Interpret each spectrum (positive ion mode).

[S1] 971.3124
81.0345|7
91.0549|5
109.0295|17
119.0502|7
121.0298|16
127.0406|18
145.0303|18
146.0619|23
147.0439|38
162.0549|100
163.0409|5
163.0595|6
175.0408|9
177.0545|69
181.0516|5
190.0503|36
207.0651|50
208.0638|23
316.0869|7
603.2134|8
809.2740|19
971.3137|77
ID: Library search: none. No formula scored well. Fragments with one fitting formula: 91.0549 C7H7+, 81.0345 C5H5O+. Observed at 2.9 min.

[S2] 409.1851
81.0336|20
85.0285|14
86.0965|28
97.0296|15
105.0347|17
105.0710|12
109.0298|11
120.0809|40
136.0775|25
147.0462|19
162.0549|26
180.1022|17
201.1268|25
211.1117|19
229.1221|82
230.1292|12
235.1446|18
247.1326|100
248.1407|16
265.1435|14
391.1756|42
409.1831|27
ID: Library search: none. No formula scored well. Precursor loses H2O to 391.1756, C6H10O5 to 247.1326, C6H12O6 to 229.1221. Fragments with one fitting formula: 120.0809 C8H10N+, 86.0965 C5H12N+, 85.0285 C4H5O2+. Possible markers: 120.0809 (phenylalanine immonium), 86.0965 (leucine or isoleucine immonium). Observed at 2.9 min.

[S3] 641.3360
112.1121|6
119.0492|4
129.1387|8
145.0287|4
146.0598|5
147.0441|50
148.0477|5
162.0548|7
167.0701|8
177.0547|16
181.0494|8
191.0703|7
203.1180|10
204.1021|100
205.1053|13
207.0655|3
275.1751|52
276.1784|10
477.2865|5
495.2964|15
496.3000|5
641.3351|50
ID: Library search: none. Tentative formulas, best first: C34H49N4O6S+ 0.11; C30H49N4O11+ 0.10. Fragments with one fitting formula: 129.1387 C7H17N2+, 112.1121 C7H14N+. Observed at 3.0 min.

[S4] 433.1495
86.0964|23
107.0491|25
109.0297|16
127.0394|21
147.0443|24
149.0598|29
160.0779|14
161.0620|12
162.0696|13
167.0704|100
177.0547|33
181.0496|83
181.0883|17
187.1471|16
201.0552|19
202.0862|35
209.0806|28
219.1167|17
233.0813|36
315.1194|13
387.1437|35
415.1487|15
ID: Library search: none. No formula scored well. Precursor loses CH2O2 to 387.1437. Fragments with one fitting formula: 127.0394 C6H7O3+, 86.0964 C5H12N+. Possible markers: 86.0964 (leucine or isoleucine immonium). Observed at 3.0 min.

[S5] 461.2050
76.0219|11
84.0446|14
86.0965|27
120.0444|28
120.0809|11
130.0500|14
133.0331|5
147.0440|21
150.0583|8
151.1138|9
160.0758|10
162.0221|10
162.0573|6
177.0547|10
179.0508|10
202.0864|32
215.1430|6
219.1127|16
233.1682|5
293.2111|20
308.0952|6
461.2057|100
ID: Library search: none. No formula scored well. Fragments with one fitting formula: 130.0500 C5H8NO3+, 120.0809 C8H10N+, 86.0965 C5H12N+, 84.0446 C4H6NO+. Possible markers: 120.0809 (phenylalanine immonium), 86.0965 (leucine or isoleucine immonium), 84.0446 (glutamate or glutamine fragment). Observed at 3.0 min.

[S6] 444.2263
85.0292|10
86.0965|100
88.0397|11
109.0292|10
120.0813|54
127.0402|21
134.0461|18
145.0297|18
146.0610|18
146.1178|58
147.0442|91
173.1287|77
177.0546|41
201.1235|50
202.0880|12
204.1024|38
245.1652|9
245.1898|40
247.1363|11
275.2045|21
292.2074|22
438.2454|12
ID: C25H31N3NaO3+; most likely C25H31N3O3 as [M+Na]+. No structure assigned. Another ion of the same compound would help confirm this. Estimated probability 0.84. Observed at 3.0 min.
Peaks: 292.2074: C21H26N+ (loss of C4H5N2NaO3); 247.1363: C18H17N+•; 245.1898: C17H25O+ (loss of C8H6N3NaO2); 245.1652: C15H21N2O+ (loss of C10H10NNaO2); 204.1024: C12H14NO2+; 201.1235: C9H17N2O3+; 177.0546: C10H9O3+; 173.1287: C8H17N2O2+; 147.0442: C9H7O2+; 146.1178: C7H16NO2+; 146.0610: C9H8NO+; 127.0402: C7H6NNa+•; 120.0813: C8H10N+; 109.0292: C6H5O2+; 88.0397: C3H6NO2+; 86.0965: C5H12N+; 85.0292: C4H5O2+

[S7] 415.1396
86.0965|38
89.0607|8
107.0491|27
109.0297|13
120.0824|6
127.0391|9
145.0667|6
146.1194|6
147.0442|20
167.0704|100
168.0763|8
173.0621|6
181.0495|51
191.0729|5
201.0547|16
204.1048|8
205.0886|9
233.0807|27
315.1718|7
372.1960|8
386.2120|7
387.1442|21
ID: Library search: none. No formula scored well. Precursor loses CO to 387.1442. Fragments with one fitting formula: 89.0607 C4H9O2+, 86.0965 C5H12N+. Possible markers: 86.0965 (leucine or isoleucine immonium). Observed at 3.0 min.

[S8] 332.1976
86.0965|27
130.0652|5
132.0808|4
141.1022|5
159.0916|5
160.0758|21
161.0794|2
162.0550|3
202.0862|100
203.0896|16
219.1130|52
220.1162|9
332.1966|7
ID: [M+H]+ of C18H25N3O3; a weak lead is COC(=O)C(Cc1c[nH]c2ccccc12)NC(=O)C(N)CC(C)C or something close to it. Estimated probability 0.60. Observed at 3.0 min.
Ranked candidates for C18H25N3O3 [M+H]+: COC(=O)C(Cc1c[nH]c2ccccc12)NC(=O)C(N)CC(C)C (60%); CCC(C)C(N)C(=O)NC(Cc1c[nH]c2ccccc12)C(=O)OC (18%); not listed (22%)
Peaks: 332.1966: precursor; 219.1130: C12H15N2O2+ (loss of C6H11NO); 202.0862: C12H12NO2+ (loss of C6H14N2O); 160.0758: C10H10NO+ (loss of C8H16N2O2); 159.0916: C10H11N2+ (loss of C8H15NO3); 141.1022: C7H13N2O+ (loss of C11H13NO2); 130.0652: C9H8N+; 86.0965: C5H12N+

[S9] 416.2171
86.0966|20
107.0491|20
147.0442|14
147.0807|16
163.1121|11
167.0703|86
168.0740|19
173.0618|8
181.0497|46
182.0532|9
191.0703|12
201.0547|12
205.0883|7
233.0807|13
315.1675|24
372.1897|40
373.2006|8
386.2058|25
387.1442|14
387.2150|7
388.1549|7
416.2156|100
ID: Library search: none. No formula scored well. Precursor loses CH2O to 386.2058. Fragments with one fitting formula: 163.1121 C11H15O+, 86.0966 C5H12N+. Possible markers: 86.0966 (leucine or isoleucine immonium). Observed at 3.0 min.

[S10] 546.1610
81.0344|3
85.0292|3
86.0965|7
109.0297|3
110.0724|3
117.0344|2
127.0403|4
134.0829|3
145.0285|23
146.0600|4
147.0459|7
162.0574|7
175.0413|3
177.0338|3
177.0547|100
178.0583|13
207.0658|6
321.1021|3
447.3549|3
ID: Ion formula probably C26H28NO12+. Estimated probability 0.74. Observed at 3.0 min.
Peaks: 207.0658: C11H11O4+; 177.0547: C10H9O3+; 146.0600: C9H8NO+; 145.0285: C9H5O2+; 86.0965: C5H12N+

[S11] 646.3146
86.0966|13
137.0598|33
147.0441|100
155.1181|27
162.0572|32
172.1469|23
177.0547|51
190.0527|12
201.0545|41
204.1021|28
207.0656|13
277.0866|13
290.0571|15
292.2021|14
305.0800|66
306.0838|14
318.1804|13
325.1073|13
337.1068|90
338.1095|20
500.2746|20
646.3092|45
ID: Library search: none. No formula scored well. Fragments with one fitting formula: 86.0966 C5H12N+. Observed at 2.9 min.

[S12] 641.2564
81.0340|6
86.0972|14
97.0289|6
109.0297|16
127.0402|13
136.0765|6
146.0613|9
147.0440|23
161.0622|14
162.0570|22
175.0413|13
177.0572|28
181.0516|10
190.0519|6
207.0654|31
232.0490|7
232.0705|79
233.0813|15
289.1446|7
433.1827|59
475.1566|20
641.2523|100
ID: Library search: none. No formula scored well. Fragments with one fitting formula: 136.0765 C8H10NO+, 97.0289 C5H5O2+, 86.0972 C5H12N+, 81.0340 C5H5O+. Possible markers: 86.0972 (leucine or isoleucine immonium). Observed at 2.9 min.

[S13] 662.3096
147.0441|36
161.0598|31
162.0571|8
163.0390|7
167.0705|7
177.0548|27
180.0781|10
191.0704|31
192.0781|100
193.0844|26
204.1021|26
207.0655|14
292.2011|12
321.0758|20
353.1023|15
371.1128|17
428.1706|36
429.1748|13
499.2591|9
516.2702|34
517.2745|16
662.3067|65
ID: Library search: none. No formula scored well. Observed at 2.9 min.

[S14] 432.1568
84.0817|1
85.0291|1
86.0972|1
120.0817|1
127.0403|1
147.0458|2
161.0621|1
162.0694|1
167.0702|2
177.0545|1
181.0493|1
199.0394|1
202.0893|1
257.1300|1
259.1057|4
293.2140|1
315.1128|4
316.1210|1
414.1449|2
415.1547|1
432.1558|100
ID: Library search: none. Tentative formulas, best first: C21H23FN3O6+ 0.22. Precursor loses H2O to 414.1449. Fragments with one fitting formula: 120.0817 C8H10N+, 86.0972 C5H12N+, 85.0291 C4H5O2+, 84.0817 C5H10N+. Possible markers: 120.0817 (phenylalanine immonium), 86.0972 (leucine or isoleucine immonium), 84.0817 (lysine or pipecolate immonium). Observed at 3.0 min.

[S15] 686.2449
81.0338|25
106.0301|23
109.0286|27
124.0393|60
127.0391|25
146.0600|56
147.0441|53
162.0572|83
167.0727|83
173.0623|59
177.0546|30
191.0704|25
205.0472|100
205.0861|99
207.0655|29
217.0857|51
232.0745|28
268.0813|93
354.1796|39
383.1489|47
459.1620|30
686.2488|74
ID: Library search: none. No formula scored well. Fragments with one fitting formula: 81.0338 C5H5O+. Observed at 3.0 min.

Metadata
Organism or sample type: Zea mays
MS platform: Q-Exactive
Preparation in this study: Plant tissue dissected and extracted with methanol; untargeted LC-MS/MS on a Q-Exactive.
Material: corn plant tissue
Extract: methanol
Treatment: untreated control
Data set: Corn-Bacillus Interaction V
